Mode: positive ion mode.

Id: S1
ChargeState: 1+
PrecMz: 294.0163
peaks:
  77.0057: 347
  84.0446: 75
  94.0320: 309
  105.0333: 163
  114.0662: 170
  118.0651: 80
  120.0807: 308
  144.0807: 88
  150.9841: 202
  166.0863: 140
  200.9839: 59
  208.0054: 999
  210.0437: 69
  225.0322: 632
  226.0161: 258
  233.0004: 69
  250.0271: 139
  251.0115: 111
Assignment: Neutral losses: HNCO to 251.0115, CO2 to 250.0271. Small ions: 118.0651 C8H8N+, 84.0446 C4H6NO+. tR 1.4 min.

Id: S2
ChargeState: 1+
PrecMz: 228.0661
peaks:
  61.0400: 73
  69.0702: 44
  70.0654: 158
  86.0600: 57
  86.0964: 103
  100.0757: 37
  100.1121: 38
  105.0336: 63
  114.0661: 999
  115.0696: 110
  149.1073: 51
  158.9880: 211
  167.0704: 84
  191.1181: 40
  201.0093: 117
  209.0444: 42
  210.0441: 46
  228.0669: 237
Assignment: Best ion formula, uncertain: C8H15NNaO3S+. Another ion of the same compound would help confirm this. tR 1.4 min.

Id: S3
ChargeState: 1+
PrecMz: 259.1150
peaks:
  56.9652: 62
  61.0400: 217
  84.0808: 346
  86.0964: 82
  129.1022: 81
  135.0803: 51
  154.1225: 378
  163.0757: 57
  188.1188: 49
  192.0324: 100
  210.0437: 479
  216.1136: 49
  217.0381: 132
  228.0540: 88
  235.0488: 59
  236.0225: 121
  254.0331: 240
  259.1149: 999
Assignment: Small ions: 154.1225 C9H16NO+, 135.0803 C9H11O+, 129.1022 C6H13N2O+, 86.0964 C5H12N+, 84.0808 C5H10N+. Possible markers: 86.0964 (leucine or isoleucine immonium), 84.0808 (lysine or pipecolate immonium). tR 1.4 min.

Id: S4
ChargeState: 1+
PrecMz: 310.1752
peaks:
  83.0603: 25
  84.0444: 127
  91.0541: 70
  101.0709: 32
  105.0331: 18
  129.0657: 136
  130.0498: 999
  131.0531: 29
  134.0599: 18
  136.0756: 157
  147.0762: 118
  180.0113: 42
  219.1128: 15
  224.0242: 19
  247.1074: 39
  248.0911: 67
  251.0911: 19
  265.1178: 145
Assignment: Best ion formula, uncertain: C15H24N3O4+. Class: Carboxylic acids and derivatives. Confidence 0.89. tR 1.5 min.
Peak assignments: 84.0444 C4H6NO+; 91.0541 C7H7+; 129.0657 C5H9N2O2+; 130.0498 C5H8NO3+; 136.0756 C8H10NO+; 147.0762 C5H11N2O3+; 265.1178 C13H17N2O4+

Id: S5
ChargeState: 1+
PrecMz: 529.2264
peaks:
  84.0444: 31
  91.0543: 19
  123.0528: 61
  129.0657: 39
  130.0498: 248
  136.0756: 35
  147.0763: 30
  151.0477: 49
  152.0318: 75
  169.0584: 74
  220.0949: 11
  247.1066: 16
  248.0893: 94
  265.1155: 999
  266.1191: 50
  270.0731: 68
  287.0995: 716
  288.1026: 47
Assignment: Best ion formula, uncertain: C26H33N4O8+. Confidence 0.80. tR 1.5 min.
Peak assignments: 130.0498 C5H8NO3+

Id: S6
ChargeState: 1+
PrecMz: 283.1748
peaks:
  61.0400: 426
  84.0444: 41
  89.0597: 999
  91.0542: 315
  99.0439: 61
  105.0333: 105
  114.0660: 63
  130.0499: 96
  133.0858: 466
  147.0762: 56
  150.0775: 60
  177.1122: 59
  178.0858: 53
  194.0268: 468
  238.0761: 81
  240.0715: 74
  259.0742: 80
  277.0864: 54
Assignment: [M+H]+ of C12H26O7; probably Hexaethylene glycol, OCCOCCOCCOCCOCCOCCO or a near isomer. Confidence 0.73. tR 1.5 min.
Structure candidates for C12H26O7 [M+H]+, most likely first: Hexaethylene glycol, OCCOCCOCCOCCOCCOCCO, p=0.47; something else, p=0.53
Peak assignments: 89.0597 C4H9O2+; 91.0542 C7H7+; 99.0439 C5H7O2+; 105.0333 C7H5O+; 133.0858 C6H13O3+; 177.1122 C8H17O4+

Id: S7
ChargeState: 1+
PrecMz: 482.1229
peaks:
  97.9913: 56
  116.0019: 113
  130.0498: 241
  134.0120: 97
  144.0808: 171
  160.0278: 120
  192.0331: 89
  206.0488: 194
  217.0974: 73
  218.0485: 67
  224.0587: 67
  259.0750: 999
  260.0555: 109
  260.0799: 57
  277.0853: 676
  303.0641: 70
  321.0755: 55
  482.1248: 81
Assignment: Small ions: 144.0808 C10H10N+, 130.0498 C5H8NO3+. tR 1.5 min.

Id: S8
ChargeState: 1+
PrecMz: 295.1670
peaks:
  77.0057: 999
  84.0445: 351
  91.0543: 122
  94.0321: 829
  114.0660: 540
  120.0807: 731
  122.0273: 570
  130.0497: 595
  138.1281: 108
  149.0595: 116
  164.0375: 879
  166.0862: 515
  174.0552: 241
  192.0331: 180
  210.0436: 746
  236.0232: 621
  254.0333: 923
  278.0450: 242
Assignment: Small ions: 138.1281 C9H16N+, 130.0497 C5H8NO3+, 120.0807 C8H10N+, 91.0543 C7H7+, 84.0445 C4H6NO+. Possible markers: 120.0807 (phenylalanine immonium), 84.0445 (glutamate or glutamine fragment). tR 1.5 min.

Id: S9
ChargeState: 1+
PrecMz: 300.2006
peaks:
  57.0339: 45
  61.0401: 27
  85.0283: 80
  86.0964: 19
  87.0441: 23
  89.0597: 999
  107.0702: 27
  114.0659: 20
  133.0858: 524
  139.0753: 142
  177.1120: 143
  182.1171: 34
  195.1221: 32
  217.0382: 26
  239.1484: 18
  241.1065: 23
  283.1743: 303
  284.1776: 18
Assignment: Likely Hexaethylene glycol, OCCOCCOCCOCCOCCOCCO (C12H26O7, [M+NH4]+). Class: Organooxygen compounds. Confidence 0.76. tR 1.5 min.
Structure candidates for C12H26O7 [M+NH4]+, most likely first: Hexaethylene glycol, OCCOCCOCCOCCOCCOCCO, p=0.76; something else, p=0.24
Peak assignments: 57.0339 C3H5O+; 85.0283 C4H5O2+; 89.0597 C4H9O2+ (piece *CCOCCO); 133.0858 C6H13O3+ (piece *CCOCCOCCO); 139.0753 C8H11O2+; 283.1743 C12H27O7+

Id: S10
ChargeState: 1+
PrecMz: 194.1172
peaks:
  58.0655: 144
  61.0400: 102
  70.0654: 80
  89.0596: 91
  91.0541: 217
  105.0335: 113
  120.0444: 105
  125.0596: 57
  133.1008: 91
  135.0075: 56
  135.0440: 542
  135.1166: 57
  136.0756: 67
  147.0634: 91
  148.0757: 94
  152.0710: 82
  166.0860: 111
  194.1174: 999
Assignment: C11H16NO2+; most likely C11H15NO2 as [M+H]+. No structure assigned. Confidence 0.84. tR 1.5 min.
Peak assignments: 58.0655 C3H8N+; 70.0654 C4H8N+; 91.0541 C7H7+; 105.0335 C7H5O+; 120.0444 C7H6NO+; 125.0596 C7H9O2+; 133.1008 C10H13+; 135.0440 C8H7O2+; 135.1166 C10H15+; 136.0756 C8H10NO+; 148.0757 C9H10NO+; 152.0710 C8H10NO2+; 166.0860 C9H12NO2+; 194.1174 C11H16NO2+ (precursor)

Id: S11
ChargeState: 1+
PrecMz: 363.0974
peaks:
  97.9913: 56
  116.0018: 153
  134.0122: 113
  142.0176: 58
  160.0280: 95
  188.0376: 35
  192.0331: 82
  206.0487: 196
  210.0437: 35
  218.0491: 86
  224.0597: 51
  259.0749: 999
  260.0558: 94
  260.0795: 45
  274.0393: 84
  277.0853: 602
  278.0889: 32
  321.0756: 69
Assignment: Reads as calcium adduct ion (CaC14H19N4O5+). Confidence 0.53. tR 1.5 min.

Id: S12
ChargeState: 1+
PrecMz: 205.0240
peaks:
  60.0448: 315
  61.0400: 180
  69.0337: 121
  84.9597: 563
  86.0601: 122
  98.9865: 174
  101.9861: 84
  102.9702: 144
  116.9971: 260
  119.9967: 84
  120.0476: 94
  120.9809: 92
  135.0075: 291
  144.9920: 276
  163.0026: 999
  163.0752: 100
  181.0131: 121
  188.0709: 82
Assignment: Reads as calcium adduct ion (CaC3H9N4O4+). Confidence 0.82. tR 1.5 min.

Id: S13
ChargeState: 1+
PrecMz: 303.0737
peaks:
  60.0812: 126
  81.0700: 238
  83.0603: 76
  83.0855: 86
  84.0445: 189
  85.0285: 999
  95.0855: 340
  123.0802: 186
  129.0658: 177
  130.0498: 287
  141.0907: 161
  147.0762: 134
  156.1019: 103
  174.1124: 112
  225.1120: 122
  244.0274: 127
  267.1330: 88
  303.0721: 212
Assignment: Tentatively Phenylacetylglutamine, NC(=O)CCC(NC(=O)Cc1ccccc1)C(=O)O (C13H16N2O4, [M+K]+). Another ion of the same compound would help confirm this. Confidence 0.58. tR 1.5 min.
Peak assignments: 60.0812 C3H10N+; 81.0700 C6H9+; 83.0603 C4H7N2+; 83.0855 C6H11+; 84.0445 C4H6NO+; 85.0285 C4H5O2+; 95.0855 C7H11+; 123.0802 C8H11O+; 129.0658 C5H9N2O2+; 130.0498 C5H8NO3+; 141.0907 C8H13O2+; 147.0762 C5H11N2O3+; 156.1019 C8H14NO2+; 303.0721 C13H16KN2O4+ (precursor)

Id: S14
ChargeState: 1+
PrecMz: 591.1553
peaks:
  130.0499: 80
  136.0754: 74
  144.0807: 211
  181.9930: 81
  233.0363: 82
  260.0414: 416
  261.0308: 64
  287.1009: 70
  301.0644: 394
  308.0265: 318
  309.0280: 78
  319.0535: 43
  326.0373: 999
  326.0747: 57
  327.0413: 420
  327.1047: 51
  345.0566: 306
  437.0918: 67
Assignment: Small ions: 144.0807 C10H10N+, 136.0754 C8H10NO+, 130.0499 C5H8NO3+. tR 1.5 min.

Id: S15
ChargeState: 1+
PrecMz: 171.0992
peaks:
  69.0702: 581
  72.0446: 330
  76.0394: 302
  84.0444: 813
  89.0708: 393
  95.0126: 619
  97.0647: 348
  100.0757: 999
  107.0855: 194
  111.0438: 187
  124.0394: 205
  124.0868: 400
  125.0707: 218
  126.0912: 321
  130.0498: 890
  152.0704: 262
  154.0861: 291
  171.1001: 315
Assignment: The ion is C7H16NaO3+. Another ion of the same compound would help confirm this. Some main peaks are unassigned, so the spectrum may be mixed. tR 1.5 min.

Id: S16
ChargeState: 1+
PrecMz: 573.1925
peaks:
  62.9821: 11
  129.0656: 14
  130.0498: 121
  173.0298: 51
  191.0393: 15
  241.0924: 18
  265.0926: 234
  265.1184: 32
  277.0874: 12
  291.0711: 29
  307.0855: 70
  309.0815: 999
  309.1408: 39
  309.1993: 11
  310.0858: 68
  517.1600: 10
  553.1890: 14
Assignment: Small ions: 130.0498 C5H8NO3+. Formula candidates: C24H33N2O14+, score 0.30. tR 1.5 min.

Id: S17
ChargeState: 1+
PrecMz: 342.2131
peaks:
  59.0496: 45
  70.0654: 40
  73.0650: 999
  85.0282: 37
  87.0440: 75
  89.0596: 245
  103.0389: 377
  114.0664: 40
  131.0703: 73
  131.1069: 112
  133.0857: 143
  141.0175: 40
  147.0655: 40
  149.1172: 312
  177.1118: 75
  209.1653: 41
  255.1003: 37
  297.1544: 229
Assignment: Best ion formula, uncertain: C14H32NO8+. This scan alone may not settle the call. Confidence 0.54. tR 1.6 min.
Peak assignments: 59.0496 C3H7O+; 73.0650 C4H9O+; 87.0440 C4H7O2+; 89.0596 C4H9O2+; 103.0389 C4H7O3+; 131.0703 C6H11O3+; 131.1069 C7H15O2+; 133.0857 C6H13O3+; 141.0175 C6H5O4+; 147.0655 C6H11O4+; 149.1172 C7H17O3+; 177.1118 C8H17O4+; 297.1544 C12H25O8+

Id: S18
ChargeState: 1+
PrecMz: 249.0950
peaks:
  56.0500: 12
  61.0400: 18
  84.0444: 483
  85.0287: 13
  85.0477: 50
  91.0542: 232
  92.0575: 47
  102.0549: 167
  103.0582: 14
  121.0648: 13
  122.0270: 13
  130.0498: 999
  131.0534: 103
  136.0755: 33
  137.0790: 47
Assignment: Tentatively N-Phenylacetylglutamic acid, O=C(O)CCC(NC(=O)Cc1ccccc1)C(=O)O or a related isomer (C13H15NO5, [M+H-H2O]+). What was isolated is the M+1 isotope of that ion. Confidence 0.52. tR 1.6 min.

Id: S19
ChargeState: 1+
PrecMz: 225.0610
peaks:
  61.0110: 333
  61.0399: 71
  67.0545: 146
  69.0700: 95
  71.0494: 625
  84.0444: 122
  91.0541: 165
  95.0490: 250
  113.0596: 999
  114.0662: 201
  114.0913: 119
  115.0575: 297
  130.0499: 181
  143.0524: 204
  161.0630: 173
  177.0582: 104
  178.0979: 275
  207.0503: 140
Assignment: C8H17O3S2+; most likely C8H16O3S2 as [M+H]+. No structure assigned. Confidence 0.77. tR 1.6 min.
Peak assignments: 61.0110 C2H5S+; 67.0545 C5H7+; 69.0700 C5H9+; 71.0494 C4H7O+; 91.0541 C7H7+; 95.0490 C6H7O+; 113.0596 C6H9O2+; 115.0575 C6H11S+; 143.0524 C7H11OS+; 161.0630 C7H13O2S+; 177.0582 C7H13O3S+; 207.0503 C8H15O2S2+

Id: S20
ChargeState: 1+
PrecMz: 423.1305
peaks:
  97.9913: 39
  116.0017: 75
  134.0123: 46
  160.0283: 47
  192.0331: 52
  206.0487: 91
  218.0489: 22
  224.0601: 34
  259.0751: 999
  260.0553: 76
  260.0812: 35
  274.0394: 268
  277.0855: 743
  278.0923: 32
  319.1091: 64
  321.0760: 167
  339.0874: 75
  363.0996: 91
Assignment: Formula candidates: C20H24ClN2O6+, score 0.09. tR 1.6 min.

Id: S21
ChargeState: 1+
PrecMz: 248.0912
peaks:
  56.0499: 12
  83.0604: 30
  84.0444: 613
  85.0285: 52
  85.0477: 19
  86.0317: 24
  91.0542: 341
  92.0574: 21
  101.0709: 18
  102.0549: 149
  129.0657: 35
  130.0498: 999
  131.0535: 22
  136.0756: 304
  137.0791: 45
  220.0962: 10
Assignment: Tentatively N-Phenylacetylglutamic acid, O=C(O)CCC(NC(=O)Cc1ccccc1)C(=O)O or a related isomer (C13H15NO5, [M+H-H2O]+). Class: Carboxylic acids and derivatives. Confidence 0.63. tR 1.6 min.
Structure candidates for C13H15NO5 [M+H-H2O]+, most likely first: N-Phenylacetylglutamic acid, O=C(O)CCC(NC(=O)Cc1ccccc1)C(=O)O, p=0.45; something else, p=0.55
Peak assignments: 84.0444 C4H6NO+; 85.0285 C4H5O2+; 91.0542 C7H7+; 102.0549 C4H8NO2+; 130.0498 C5H8NO3+; 136.0756 C8H10NO+

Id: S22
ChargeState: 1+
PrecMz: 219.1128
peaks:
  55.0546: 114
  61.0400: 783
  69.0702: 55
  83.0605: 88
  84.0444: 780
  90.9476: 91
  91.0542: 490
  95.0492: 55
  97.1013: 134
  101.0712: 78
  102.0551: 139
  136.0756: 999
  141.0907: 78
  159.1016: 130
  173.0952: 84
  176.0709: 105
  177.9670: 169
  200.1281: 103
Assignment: C12H15N2O2+; most likely C12H14N2O2 as [M+H]+. No structure assigned. Class: Benzene and substituted derivatives. Confidence 0.83. tR 1.6 min.
Peak assignments: 55.0546 C4H7+; 69.0702 C5H9+; 83.0605 C4H7N2+; 84.0444 C4H6NO+; 91.0542 C7H7+; 95.0492 C6H7O+; 101.0712 C4H9N2O+; 102.0551 C4H8NO2+; 136.0756 C8H10NO+; 141.0907 C8H13O2+; 176.0709 C10H10NO2+

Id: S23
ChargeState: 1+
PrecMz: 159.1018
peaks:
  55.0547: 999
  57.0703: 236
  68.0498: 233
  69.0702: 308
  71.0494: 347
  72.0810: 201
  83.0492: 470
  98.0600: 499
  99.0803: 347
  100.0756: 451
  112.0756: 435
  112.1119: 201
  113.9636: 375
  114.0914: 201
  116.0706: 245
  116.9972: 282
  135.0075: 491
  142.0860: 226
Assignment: Neutral losses: C2H4O2 to 99.0803. Small ions: 116.0706 C5H10NO2+, 114.0914 C6H12NO+, 112.0756 C6H10NO+, 100.0756 C5H10NO+, 99.0803 C6H11O+, 98.0600 C5H8NO+, 83.0492 C5H7O+, 71.0494 C4H7O+, 69.0702 C5H9+, 57.0703 C4H9+, 55.0547 C4H7+. tR 1.6 min.

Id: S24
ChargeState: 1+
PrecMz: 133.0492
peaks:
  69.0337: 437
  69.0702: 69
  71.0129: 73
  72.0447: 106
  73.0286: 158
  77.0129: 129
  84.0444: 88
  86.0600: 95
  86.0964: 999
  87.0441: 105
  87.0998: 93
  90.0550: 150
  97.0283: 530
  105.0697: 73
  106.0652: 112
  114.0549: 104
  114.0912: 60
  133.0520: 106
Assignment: Neutral losses: 2 H2O to 97.0283, CH2O2 to 87.0441, C2H4O2 to 73.0286, CH2O2 + H2O to 69.0337. Small ions: 87.0441 C4H7O2+, 84.0444 C4H6NO+, 73.0286 C3H5O2+, 72.0447 C3H6NO+, 71.0129 C3H3O2+, 69.0337 C4H5O+. tR 1.6 min.

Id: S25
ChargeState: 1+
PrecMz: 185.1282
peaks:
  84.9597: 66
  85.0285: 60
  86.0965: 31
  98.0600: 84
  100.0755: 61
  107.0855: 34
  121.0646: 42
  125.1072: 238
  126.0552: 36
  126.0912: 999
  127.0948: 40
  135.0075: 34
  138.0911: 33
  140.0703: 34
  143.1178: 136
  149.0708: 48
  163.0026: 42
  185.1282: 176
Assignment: C9H17N2O2+; most likely C9H16N2O2 as [M+H]+. No structure assigned. Confidence 0.86. tR 1.6 min.
Structure candidates for C9H16N2O2 [M+H]+, most likely first: N-[3-(2-oxopyrrolidin-1-yl)propyl]acetamide, CC(=O)NCCCN1CCCC1=O, p=0.38; something else, p=0.62
Peak assignments: 85.0285 C4H5O2+; 98.0600 C5H8NO+; 100.0755 C5H10NO+; 121.0646 C8H9O+; 125.1072 C7H13N2+; 126.0912 C7H12NO+; 143.1178 C7H15N2O+; 185.1282 C9H17N2O2+ (precursor)

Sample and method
Organism or sample type: Homo sapiens
Mass spectrometer: Q Exactive
Method: C18 RP-UHPLC, positive mode, Q Exactive
Clinical group: type 1 diabetes, overweight
Material: urine
Title: IIN - Seed Urine Data
